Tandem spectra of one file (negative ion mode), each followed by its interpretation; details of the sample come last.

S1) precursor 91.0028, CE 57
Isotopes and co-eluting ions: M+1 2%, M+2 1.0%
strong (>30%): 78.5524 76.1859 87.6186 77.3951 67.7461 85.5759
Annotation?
Likely inorganic or metal-containing ion. This scan alone may not settle the call. Confidence 0.77. Observed at 113 s.

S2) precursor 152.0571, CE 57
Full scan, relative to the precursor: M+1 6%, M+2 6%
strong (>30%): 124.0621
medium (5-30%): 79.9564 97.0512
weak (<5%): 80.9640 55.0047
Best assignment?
Tentative composition C5H6N5O-. Confidence 0.60. Observed at 113 s.

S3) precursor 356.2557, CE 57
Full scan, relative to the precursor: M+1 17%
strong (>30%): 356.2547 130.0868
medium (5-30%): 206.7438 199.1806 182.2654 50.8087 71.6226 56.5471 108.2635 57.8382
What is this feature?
Tentative composition C18H34N3O4-. Observed at 113 s.

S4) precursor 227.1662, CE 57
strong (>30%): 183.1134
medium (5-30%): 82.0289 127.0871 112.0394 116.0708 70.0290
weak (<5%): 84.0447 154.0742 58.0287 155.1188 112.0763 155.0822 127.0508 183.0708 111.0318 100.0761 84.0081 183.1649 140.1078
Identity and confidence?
Not annotated. The spectrum may be mixed. Observed at 115 s.

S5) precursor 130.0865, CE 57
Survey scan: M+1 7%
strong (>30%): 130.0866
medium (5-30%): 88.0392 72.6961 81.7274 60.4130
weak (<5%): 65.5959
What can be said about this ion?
The ion is C6H12NO2-. This scan alone may not settle the call. Observed at 115 s.

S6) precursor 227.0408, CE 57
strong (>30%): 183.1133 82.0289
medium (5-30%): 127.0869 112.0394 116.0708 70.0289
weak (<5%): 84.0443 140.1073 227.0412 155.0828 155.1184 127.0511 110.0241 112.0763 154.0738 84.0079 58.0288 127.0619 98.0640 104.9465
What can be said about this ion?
Tentative composition C7H7N4O5-. This ion alone may not settle the call. The spectrum may be mixed. Observed at 115 s.

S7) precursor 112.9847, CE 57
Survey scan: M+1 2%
strong (>30%): 68.9948 [CF3- loss of CO2]
weak (<5%): 112.9849 [C2F3O2- precursor] 67.9015
What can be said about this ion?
[M-H]- of C2HF3O2, probably Trifluoroacetic acid, O=C(O)C(F)(F)F. Confidence 0.77. Observed at 115 s.
Ranked candidates for C2HF3O2 [M-H]-: 77% Trifluoroacetic acid, O=C(O)C(F)(F)F | 23% not listed

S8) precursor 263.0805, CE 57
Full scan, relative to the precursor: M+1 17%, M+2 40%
strong (>30%): 227.1034 [C10H15N2O4- loss of HCl] 183.1132 [C9H15N2O2- loss of CHClO2]
medium (5-30%): 171.1001 [C9H15O3- loss of CHClN2O] 243.2152 149.1979
Annotation?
Likely Pyroglutamylvaline, CC(C)C(NC(=O)C1CCC(=O)N1)C(=O)O or a close isomer (C10H16N2O4, [M+Cl]-). This ion alone may not settle the call. Confidence 0.77. Observed at 115 s.

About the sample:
Acquired on: Thermo Q Exactive HF hybrid Orbitrap
Preparation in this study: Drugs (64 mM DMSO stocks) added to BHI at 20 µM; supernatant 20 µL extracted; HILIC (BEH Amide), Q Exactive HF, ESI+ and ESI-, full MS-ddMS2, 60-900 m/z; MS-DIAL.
Material: bacterial growth medium
Treatment: Mepivacainehydrochloride
Dose: 20 µM
Medium: Brain Heart Infusion
Run type: medium control
Dataset: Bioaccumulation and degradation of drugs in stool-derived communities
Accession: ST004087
